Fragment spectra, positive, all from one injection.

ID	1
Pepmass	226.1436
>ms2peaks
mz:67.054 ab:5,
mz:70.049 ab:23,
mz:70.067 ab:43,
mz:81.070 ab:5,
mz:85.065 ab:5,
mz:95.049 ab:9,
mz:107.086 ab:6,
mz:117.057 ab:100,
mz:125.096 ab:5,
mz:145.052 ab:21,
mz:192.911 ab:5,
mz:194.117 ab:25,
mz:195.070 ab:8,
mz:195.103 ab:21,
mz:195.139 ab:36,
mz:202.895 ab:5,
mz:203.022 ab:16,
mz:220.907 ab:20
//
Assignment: C12H20NO3+; most likely C12H19NO3 as [M+H]+. No structure assigned.

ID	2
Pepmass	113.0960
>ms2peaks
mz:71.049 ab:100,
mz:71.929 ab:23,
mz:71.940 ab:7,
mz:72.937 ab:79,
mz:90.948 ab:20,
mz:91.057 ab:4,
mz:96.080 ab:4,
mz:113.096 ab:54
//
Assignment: Ion formula probably C7H13O+.

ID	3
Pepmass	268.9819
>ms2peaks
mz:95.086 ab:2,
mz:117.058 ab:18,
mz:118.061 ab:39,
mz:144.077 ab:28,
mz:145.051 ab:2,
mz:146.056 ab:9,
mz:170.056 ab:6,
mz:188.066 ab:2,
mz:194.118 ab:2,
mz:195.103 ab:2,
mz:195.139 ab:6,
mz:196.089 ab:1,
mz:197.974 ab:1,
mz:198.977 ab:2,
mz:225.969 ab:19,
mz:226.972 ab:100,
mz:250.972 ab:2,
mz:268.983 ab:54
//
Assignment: Mass differences fit C2H2O to 226.972.

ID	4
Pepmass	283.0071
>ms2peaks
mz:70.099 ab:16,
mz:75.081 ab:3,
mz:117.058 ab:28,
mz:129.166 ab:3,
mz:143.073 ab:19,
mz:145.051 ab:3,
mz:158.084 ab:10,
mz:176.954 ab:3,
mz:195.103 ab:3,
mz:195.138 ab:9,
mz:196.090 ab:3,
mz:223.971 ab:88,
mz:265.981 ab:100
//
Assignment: [M+H]+ of C11H11BrN2O2; a weak lead is 5-Bromo-tryptophan, NC(Cc1c[nH]c2ccc(Br)cc12)C(=O)O or something close to it. Class: Indoles and derivatives.
Candidates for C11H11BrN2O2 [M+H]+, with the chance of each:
5-Bromo-tryptophan, NC(Cc1c[nH]c2ccc(Br)cc12)C(=O)O: 22%
2-amino-3-(6-bromo-1H-indol-3-yl)propanoic acid, NC(Cc1c[nH]c2cc(Br)ccc12)C(=O)O: 18%
none of these: 60%
Annotated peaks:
117.058 C8H7N+•
143.073 C10H9N+•
158.084 C10H10N2+•
223.971 C9H7BrNO+ loss of C2H5NO
265.981 C11H9BrNO2+ loss of NH3

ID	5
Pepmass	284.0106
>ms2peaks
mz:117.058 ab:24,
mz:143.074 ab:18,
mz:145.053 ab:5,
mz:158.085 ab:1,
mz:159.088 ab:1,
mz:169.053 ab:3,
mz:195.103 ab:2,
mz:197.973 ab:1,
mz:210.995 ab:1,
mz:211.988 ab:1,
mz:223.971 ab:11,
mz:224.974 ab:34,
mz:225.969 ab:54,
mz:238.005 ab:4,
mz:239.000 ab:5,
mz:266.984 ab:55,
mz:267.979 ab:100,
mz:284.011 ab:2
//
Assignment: Reads as inorganic or metal-containing ion.

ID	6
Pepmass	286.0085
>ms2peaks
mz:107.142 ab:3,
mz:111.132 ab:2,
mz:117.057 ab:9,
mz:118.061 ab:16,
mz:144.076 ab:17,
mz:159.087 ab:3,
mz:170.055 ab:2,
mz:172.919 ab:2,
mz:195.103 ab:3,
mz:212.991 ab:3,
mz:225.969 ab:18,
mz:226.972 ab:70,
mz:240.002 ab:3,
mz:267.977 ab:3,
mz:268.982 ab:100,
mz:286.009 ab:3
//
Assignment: Mass differences fit NH3 to 268.982. Candidate ion formulas, none certain: C8H10NNaO7P+ (score 0.28, explains 51%).

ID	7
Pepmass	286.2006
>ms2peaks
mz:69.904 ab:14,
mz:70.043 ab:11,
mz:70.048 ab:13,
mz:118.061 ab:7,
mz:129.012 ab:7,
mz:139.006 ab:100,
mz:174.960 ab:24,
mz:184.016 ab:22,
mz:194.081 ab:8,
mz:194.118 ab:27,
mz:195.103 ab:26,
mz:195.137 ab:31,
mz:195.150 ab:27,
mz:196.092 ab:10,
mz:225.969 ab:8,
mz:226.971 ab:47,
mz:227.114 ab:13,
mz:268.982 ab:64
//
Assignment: Mass differences fit C3H9NO2 to 195.137.

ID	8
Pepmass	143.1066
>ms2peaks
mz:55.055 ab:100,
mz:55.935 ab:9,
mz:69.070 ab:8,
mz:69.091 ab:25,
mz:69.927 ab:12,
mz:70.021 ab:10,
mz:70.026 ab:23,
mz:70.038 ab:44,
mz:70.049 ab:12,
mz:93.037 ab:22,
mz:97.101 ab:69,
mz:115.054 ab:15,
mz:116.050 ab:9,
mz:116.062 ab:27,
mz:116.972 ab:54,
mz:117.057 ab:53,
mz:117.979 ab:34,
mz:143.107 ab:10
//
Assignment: Ion formula C8H15O2+; adduct and structure open.

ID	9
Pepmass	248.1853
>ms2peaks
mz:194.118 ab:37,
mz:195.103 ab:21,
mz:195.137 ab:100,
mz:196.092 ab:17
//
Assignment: C12H26NO4+; most likely C12H22O4 as [M+NH4]+. No structure assigned.
Candidates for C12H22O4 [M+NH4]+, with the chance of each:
Dodecanedioic acid, O=C(O)CCCCCCCCCCC(=O)O: 16%
none of these: 84%
Annotated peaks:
195.137 C12H19O2+ loss of 2 H2O + NH3

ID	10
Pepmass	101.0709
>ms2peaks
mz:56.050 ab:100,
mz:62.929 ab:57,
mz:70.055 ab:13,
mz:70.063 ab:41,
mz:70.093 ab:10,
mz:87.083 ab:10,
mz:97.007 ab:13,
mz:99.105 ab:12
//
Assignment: C4H9N2O+; most likely C4H8N2O as [M+H]+. No structure assigned. Much of the strong signal is not assigned to this ion.

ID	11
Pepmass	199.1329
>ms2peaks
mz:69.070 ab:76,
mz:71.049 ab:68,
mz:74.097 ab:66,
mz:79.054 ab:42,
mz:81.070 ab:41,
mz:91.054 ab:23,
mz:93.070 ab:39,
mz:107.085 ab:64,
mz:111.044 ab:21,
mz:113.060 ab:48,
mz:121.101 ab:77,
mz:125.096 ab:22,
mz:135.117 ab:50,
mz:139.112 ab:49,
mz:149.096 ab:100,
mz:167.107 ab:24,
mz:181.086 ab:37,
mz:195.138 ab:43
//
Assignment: C11H19O3+; most likely C11H18O3 as [M+H]+. No structure assigned.
Annotated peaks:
69.070 C5H9+
71.049 C4H7O+
79.054 C6H7+
81.070 C6H9+
91.054 C7H7+
93.070 C7H9+
107.085 C8H11+ loss of C3H8O3
111.044 C6H7O2+ loss of C5H12O
113.060 C6H9O2+ loss of C5H10O
121.101 C9H13+ loss of C2H6O3
125.096 C8H13O+ loss of C3H6O2
135.117 C10H15+ loss of CH2O2 + H2O
139.112 C9H15O+ loss of C2H4O2
149.096 C10H13O+ loss of CH6O2
167.107 C10H15O2+ loss of CH4O

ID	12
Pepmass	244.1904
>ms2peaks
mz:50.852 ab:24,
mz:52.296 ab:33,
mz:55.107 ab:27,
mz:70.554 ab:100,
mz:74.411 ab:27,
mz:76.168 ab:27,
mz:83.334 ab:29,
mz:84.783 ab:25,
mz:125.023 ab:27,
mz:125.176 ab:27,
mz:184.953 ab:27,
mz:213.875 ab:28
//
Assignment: Ion formula probably C13H26NO3+. Much of the strong signal is not assigned to this ion.

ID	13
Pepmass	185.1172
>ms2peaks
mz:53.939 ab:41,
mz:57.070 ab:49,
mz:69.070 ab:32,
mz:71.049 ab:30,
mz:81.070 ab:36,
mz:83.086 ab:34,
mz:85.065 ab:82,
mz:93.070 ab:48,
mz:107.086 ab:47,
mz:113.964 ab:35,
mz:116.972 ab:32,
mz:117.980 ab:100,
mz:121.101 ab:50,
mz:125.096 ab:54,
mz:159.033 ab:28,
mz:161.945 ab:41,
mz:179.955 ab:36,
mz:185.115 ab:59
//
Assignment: Mass differences fit C2H4O2 to 125.096, CH2O2 + H2O to 121.101. Fragments with one fitting formula: 125.096 C8H13O+, 121.101 C9H13+, 107.086 C8H11+, 93.070 C7H9+, 85.065 C5H9O+, 83.086 C6H11+, 81.070 C6H9+, 71.049 C4H7O+, 69.070 C5H9+, 57.070 C4H9+.

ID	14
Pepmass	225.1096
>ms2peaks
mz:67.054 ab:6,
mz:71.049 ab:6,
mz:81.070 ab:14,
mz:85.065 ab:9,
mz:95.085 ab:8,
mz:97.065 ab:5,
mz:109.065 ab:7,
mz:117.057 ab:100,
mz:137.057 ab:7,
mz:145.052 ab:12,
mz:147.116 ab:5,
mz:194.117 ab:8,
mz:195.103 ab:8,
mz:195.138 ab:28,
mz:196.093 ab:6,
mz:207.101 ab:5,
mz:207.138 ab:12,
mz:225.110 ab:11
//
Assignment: Ion formula probably C10H18NaO4+. This spectrum alone may not be enough to confirm it. Much of the strong signal is not assigned to this ion.

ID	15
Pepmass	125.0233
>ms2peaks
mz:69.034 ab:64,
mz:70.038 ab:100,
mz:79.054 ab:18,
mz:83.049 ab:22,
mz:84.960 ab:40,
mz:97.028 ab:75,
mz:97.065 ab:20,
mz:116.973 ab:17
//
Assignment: C6H5O3+; most likely C6H4O3 as [M+H]+. No structure assigned. Much of the strong signal is not assigned to this ion.
